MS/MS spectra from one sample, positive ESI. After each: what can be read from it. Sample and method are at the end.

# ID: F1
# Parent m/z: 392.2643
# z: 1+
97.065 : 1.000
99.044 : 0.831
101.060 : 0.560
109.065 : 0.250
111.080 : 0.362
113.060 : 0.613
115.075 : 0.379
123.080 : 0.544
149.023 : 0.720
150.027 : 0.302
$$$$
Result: C19H38NO7+; most likely C19H34O7 as [M+NH4]+. No structure assigned. Observed at 6.0 min.
Assigned peaks: 149.023 C8H5O3+ | 115.075 C6H11O2+ | 113.060 C6H9O2+ | 111.080 C7H11O+ | 109.065 C7H9O+ | 101.060 C5H9O2+ | 99.044 C5H7O2+ | 97.065 C6H9O+

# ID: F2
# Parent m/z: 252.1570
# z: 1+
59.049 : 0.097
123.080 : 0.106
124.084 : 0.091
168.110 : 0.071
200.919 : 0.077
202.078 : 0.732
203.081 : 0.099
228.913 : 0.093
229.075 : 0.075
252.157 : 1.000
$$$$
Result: The ion is C12H23NNaO3+. This ion alone may not settle the call. Observed at 6.1 min.

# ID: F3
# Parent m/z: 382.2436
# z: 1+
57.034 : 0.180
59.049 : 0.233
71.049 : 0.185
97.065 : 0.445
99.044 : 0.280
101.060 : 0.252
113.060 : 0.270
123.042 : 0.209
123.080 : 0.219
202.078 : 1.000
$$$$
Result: The ion is C17H36NO8+. This ion alone may not settle the call. Observed at 6.2 min.
Assigned peaks: 113.060 C6H9O2+ | 101.060 C5H9O2+ | 99.044 C5H7O2+ | 97.065 C6H9O+ | 71.049 C4H7O+ | 59.049 C3H7O+ | 57.034 C3H5O+

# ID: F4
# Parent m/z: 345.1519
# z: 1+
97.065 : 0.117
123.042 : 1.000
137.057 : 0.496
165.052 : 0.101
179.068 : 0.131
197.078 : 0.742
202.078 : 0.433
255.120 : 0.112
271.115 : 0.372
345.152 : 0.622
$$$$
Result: C14H26NaO8+; most likely C14H26O8 as [M+Na]+. No structure assigned. Observed at 6.1 min.
Assigned peaks: 345.152 C14H26NaO8+ (precursor) | 271.115 C11H20NaO6+ loss of C3H6O2 | 255.120 C11H20NaO5+ loss of C3H6O3 | 197.078 C8H14NaO4+ | 179.068 C8H12NaO3+ | 165.052 C7H10NaO3+ | 137.057 C6H10NaO2+ | 123.042 C5H8NaO2+ | 97.065 C6H9O+

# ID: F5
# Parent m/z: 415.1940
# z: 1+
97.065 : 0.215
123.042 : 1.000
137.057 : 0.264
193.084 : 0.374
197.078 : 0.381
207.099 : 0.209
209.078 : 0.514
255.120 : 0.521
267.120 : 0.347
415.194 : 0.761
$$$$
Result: C18H32NaO9+; most likely C18H32O9 as [M+Na]+. No structure assigned. Observed at 6.4 min.
Assigned peaks: 415.194 C18H32NaO9+ (precursor) | 267.120 C12H20NaO5+ | 255.120 C11H20NaO5+ | 209.078 C9H14NaO4+ | 207.099 C10H16NaO3+ | 197.078 C8H14NaO4+ | 193.084 C9H14NaO3+ | 137.057 C6H10NaO2+ | 123.042 C5H8NaO2+ | 97.065 C6H9O+

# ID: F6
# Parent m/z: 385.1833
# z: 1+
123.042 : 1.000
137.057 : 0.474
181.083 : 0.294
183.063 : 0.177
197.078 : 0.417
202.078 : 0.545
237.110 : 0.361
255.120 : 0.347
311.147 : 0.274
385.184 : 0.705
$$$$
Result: Best ion formula, uncertain: C17H30NaO8+. Observed at 6.6 min.
Assigned peaks: 385.184 C17H30NaO8+ (precursor) | 311.147 C14H24NaO6+ loss of C3H6O2 | 255.120 C11H20NaO5+ | 237.110 C11H18NaO4+ | 197.078 C8H14NaO4+ | 183.063 C7H12NaO4+ | 181.083 C8H14NaO3+ | 137.057 C6H10NaO2+ | 123.042 C5H8NaO2+

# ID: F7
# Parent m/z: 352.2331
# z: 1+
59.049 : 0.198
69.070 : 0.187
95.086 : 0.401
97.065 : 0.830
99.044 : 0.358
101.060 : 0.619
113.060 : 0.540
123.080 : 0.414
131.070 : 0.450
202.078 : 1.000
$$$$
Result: C16H34NO7+; most likely C16H30O7 as [M+NH4]+. No structure assigned. Class: Organooxygen compounds. Observed at 6.5 min.
Assigned peaks: 131.070 C6H11O3+ | 113.060 C6H9O2+ | 101.060 C5H9O2+ | 99.044 C5H7O2+ | 97.065 C6H9O+ | 95.086 C7H11+ | 69.070 C5H9+ | 59.049 C3H7O+

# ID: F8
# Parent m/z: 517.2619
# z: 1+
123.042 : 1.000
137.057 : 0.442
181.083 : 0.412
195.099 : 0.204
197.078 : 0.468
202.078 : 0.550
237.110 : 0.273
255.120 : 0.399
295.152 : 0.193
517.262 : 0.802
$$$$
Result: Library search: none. Candidate ion formulas, none certain: C23H42NaO11+ 0.34. Observed at 6.7 min.

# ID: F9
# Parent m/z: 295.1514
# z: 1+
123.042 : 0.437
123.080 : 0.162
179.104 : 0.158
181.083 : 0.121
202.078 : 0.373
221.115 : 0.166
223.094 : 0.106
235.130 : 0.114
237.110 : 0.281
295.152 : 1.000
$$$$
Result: Probably not a sample metabolite as such: magnesium adduct ion, MgC16H24O2Na+. Observed at 6.1 min.

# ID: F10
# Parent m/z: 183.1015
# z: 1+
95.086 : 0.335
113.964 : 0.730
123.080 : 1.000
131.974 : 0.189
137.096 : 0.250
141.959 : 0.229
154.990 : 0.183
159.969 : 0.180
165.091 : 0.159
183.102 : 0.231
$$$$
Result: C10H15O3+; most likely C10H14O3 as [M+H]+. No structure assigned. Observed at 6.4 min.
Assigned peaks: 183.102 C10H15O3+ (precursor) | 165.091 C10H13O2+ loss of H2O | 95.086 C7H11+ loss of C3H4O3

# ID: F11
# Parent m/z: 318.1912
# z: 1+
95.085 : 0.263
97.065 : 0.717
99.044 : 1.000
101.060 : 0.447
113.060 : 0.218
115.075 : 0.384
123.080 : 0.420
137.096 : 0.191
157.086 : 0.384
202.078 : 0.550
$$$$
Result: Best ion formula, uncertain: C15H28NO6+. This spectrum alone may not be enough to confirm it. Observed at 6.5 min.
Assigned peaks: 157.086 C8H13O3+ | 115.075 C6H11O2+ | 113.060 C6H9O2+ | 101.060 C5H9O2+ | 99.044 C5H7O2+ | 97.065 C6H9O+ | 95.085 C7H11+

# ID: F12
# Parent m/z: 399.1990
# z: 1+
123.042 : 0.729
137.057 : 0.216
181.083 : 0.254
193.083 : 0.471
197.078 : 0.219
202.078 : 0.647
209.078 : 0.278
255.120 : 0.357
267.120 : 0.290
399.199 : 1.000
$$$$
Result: C18H32NaO8+; most likely C18H32O8 as [M+Na]+. No structure assigned. Observed at 6.6 min.
Assigned peaks: 399.199 C18H32NaO8+ (precursor) | 267.120 C12H20NaO5+ | 255.120 C11H20NaO5+ | 209.078 C9H14NaO4+ | 197.078 C8H14NaO4+ | 193.083 C9H14NaO3+ | 181.083 C8H14NaO3+ | 137.057 C6H10NaO2+ | 123.042 C5H8NaO2+

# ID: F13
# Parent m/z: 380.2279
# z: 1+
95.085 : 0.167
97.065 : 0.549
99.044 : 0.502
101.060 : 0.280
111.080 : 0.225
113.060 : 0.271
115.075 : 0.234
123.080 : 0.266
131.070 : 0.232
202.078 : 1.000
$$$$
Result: C17H34NO8+; most likely C17H30O8 as [M+NH4]+. No structure assigned. Observed at 6.3 min.
Assigned peaks: 131.070 C6H11O3+ | 115.075 C6H11O2+ | 113.060 C6H9O2+ | 111.080 C7H11O+ | 101.060 C5H9O2+ | 99.044 C5H7O2+ | 97.065 C6H9O+ | 95.085 C7H11+

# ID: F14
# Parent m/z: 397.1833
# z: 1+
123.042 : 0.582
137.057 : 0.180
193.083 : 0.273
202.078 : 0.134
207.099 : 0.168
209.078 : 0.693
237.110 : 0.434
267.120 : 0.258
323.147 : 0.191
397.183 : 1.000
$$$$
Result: C18H30NaO8+; most likely C18H30O8 as [M+Na]+. No structure assigned. Observed at 6.3 min.
Assigned peaks: 397.183 C18H30NaO8+ (precursor) | 323.147 C15H24NaO6+ loss of C3H6O2 | 267.120 C12H20NaO5+ | 237.110 C11H18NaO4+ | 209.078 C9H14NaO4+ | 207.099 C10H16NaO3+ | 193.083 C9H14NaO3+ | 137.057 C6H10NaO2+ | 123.042 C5H8NaO2+

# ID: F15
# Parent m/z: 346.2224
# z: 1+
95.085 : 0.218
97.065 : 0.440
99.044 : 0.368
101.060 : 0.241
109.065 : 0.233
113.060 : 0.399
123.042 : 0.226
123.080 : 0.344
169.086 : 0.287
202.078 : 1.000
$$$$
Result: The ion is C17H32NO6+. This ion alone may not settle the call. Observed at 6.6 min.
Assigned peaks: 169.086 C9H13O3+ | 113.060 C6H9O2+ | 109.065 C7H9O+ | 101.060 C5H9O2+ | 99.044 C5H7O2+ | 97.065 C6H9O+ | 95.085 C7H11+

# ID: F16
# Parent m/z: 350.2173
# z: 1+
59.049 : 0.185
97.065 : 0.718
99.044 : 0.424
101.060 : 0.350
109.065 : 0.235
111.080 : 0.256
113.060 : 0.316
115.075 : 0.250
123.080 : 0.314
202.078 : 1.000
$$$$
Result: C16H32NO7+; most likely C16H28O7 as [M+NH4]+. No structure assigned. Observed at 6.5 min.
Assigned peaks: 115.075 C6H11O2+ | 113.060 C6H9O2+ | 111.080 C7H11O+ | 109.065 C7H9O+ | 101.060 C5H9O2+ | 99.044 C5H7O2+ | 97.065 C6H9O+ | 59.049 C3H7O+

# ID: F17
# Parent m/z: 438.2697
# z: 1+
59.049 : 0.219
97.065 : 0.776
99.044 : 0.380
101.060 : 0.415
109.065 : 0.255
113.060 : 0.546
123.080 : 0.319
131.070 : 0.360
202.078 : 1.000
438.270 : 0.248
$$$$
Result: C20H40NO9+; most likely C20H36O9 as [M+NH4]+. No structure assigned. Observed at 6.0 min.
Assigned peaks: 438.270 C20H40NO9+ (precursor) | 131.070 C6H11O3+ | 113.060 C6H9O2+ | 109.065 C7H9O+ | 101.060 C5H9O2+ | 99.044 C5H7O2+ | 97.065 C6H9O+ | 59.049 C3H7O+

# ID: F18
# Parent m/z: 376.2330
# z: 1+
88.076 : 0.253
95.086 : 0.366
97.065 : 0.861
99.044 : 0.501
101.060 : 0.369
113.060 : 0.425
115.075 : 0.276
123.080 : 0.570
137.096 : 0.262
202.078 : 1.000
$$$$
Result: The ion is C18H34NO7+. Observed at 6.1 min.
Assigned peaks: 115.075 C6H11O2+ | 113.060 C6H9O2+ | 101.060 C5H9O2+ | 99.044 C5H7O2+ | 97.065 C6H9O+ | 95.086 C7H11+

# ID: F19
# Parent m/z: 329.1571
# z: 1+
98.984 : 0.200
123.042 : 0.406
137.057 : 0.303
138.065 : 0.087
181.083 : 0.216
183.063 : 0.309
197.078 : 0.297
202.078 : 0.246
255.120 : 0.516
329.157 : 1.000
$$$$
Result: C14H26NaO7+; most likely C14H26O7 as [M+Na]+. No structure assigned. Observed at 6.1 min.
Assigned peaks: 329.157 C14H26NaO7+ (precursor) | 255.120 C11H20NaO5+ loss of C3H6O2 | 197.078 C8H14NaO4+ | 183.063 C7H12NaO4+ | 181.083 C8H14NaO3+ | 137.057 C6H10NaO2+ | 123.042 C5H8NaO2+

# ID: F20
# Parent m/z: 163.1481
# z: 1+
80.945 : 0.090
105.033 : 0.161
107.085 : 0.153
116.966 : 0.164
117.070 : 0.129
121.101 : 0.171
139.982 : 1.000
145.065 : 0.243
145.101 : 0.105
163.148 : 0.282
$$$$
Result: Best ion formula, uncertain: C12H19+. This ion alone may not settle the call. Some main peaks are unassigned, so the spectrum may be mixed. Observed at 6.8 min.

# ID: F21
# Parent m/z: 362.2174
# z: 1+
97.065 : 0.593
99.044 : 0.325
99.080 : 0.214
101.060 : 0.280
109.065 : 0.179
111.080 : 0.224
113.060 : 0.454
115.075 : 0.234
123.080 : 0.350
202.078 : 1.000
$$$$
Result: C17H32NO7+; most likely C17H28O7 as [M+NH4]+. No structure assigned. A better scan would help confirm this. Observed at 6.6 min.
Assigned peaks: 115.075 C6H11O2+ | 113.060 C6H9O2+ | 111.080 C7H11O+ | 109.065 C7H9O+ | 101.060 C5H9O2+ | 99.080 C6H11O+ | 99.044 C5H7O2+ | 97.065 C6H9O+

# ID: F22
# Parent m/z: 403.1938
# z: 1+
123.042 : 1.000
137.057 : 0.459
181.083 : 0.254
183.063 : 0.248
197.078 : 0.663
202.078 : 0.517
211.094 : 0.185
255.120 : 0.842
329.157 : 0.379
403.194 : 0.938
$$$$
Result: Best ion formula, uncertain: C17H32NaO9+. Observed at 6.8 min.
Assigned peaks: 403.194 C17H32NaO9+ (precursor) | 329.157 C14H26NaO7+ loss of C3H6O2 | 255.120 C11H20NaO5+ | 211.094 C9H16NaO4+ | 197.078 C8H14NaO4+ | 183.063 C7H12NaO4+ | 181.083 C8H14NaO3+ | 137.057 C6H10NaO2+ | 123.042 C5H8NaO2+

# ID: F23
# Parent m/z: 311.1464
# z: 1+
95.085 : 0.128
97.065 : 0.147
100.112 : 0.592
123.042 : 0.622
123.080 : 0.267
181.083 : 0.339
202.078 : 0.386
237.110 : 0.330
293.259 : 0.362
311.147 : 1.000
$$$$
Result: Best ion formula, uncertain: C14H24NaO6+. This ion alone may not settle the call. Observed at 6.6 min.
Assigned peaks: 311.147 C14H24NaO6+ (precursor) | 237.110 C11H18NaO4+ loss of C3H6O2 | 181.083 C8H14NaO3+ | 123.042 C5H8NaO2+ | 97.065 C6H9O+ | 95.085 C7H11+

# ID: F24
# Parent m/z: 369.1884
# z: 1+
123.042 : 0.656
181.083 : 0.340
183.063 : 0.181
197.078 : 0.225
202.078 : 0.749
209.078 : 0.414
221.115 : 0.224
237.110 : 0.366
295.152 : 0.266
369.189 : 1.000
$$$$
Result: C17H30NaO7+; most likely C17H30O7 as [M+Na]+. No structure assigned. Observed at 6.3 min.
Assigned peaks: 369.189 C17H30NaO7+ (precursor) | 295.152 C14H24NaO5+ loss of C3H6O2 | 237.110 C11H18NaO4+ | 221.115 C11H18NaO3+ | 209.078 C9H14NaO4+ | 197.078 C8H14NaO4+ | 183.063 C7H12NaO4+ | 181.083 C8H14NaO3+ | 123.042 C5H8NaO2+

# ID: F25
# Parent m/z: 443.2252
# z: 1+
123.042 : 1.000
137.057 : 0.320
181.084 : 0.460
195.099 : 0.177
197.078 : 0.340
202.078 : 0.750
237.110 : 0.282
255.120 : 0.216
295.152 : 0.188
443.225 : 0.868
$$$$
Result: C20H36NaO9+; most likely C20H36O9 as [M+Na]+. No structure assigned. Observed at 6.1 min.
Assigned peaks: 443.225 C20H36NaO9+ (precursor) | 295.152 C14H24NaO5+ | 255.120 C11H20NaO5+ | 237.110 C11H18NaO4+ | 197.078 C8H14NaO4+ | 195.099 C9H16NaO3+ | 181.084 C8H14NaO3+ | 137.057 C6H10NaO2+ | 123.042 C5H8NaO2+

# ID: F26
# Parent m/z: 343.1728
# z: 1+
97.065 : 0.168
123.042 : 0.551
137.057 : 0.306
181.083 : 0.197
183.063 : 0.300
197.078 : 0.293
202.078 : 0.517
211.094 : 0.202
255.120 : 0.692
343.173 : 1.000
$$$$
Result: Best ion formula, uncertain: C15H28NaO7+. Observed at 6.5 min.
Assigned peaks: 343.173 C15H28NaO7+ (precursor) | 255.120 C11H20NaO5+ loss of C4H8O2 | 211.094 C9H16NaO4+ | 197.078 C8H14NaO4+ | 183.063 C7H12NaO4+ | 181.083 C8H14NaO3+ | 137.057 C6H10NaO2+ | 123.042 C5H8NaO2+ | 97.065 C6H9O+

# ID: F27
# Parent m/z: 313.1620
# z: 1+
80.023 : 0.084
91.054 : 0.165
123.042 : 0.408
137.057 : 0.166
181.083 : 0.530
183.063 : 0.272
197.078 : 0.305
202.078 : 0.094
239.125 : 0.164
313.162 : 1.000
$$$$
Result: C14H26NaO6+; most likely C14H26O6 as [M+Na]+. No structure assigned. Observed at 6.2 min.
Assigned peaks: 313.162 C14H26NaO6+ (precursor) | 239.125 C11H20NaO4+ loss of C3H6O2 | 197.078 C8H14NaO4+ | 183.063 C7H12NaO4+ | 181.083 C8H14NaO3+ | 137.057 C6H10NaO2+ | 123.042 C5H8NaO2+ | 91.054 C7H7+

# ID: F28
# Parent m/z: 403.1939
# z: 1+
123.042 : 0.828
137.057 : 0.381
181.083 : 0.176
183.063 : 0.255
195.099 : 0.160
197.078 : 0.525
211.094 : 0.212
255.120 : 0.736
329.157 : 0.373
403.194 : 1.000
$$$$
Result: Best ion formula, uncertain: C17H32NaO9+. Observed at 6.3 min.
Assigned peaks: 403.194 C17H32NaO9+ (precursor) | 329.157 C14H26NaO7+ loss of C3H6O2 | 255.120 C11H20NaO5+ | 211.094 C9H16NaO4+ | 197.078 C8H14NaO4+ | 195.099 C9H16NaO3+ | 183.063 C7H12NaO4+ | 181.083 C8H14NaO3+ | 137.057 C6H10NaO2+ | 123.042 C5H8NaO2+

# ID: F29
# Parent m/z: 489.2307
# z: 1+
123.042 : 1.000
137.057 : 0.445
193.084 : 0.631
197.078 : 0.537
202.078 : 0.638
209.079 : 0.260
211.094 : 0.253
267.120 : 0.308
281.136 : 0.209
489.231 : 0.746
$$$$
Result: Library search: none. Candidate ion formulas, none certain: C21H38NaO11+ 0.43. Observed at 6.3 min.

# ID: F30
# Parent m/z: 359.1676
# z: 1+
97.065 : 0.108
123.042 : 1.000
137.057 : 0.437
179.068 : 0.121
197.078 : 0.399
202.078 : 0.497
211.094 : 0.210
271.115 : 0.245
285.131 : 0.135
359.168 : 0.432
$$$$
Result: Best ion formula, uncertain: C15H28NaO8+. This ion alone may not settle the call. Observed at 6.3 min.
Assigned peaks: 359.168 C15H28NaO8+ (precursor) | 285.131 C12H22NaO6+ loss of C3H6O2 | 271.115 C11H20NaO6+ loss of C4H8O2 | 211.094 C9H16NaO4+ | 197.078 C8H14NaO4+ | 179.068 C8H12NaO3+ | 137.057 C6H10NaO2+ | 123.042 C5H8NaO2+ | 97.065 C6H9O+

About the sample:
Mass spectrometer: Orbitrap Exploris 120
Method: positive mode, MS2, Orbitrap Exploris 120
Run type: blank
Study: DOM Interlab LCMS Study - Lab 19
Accession: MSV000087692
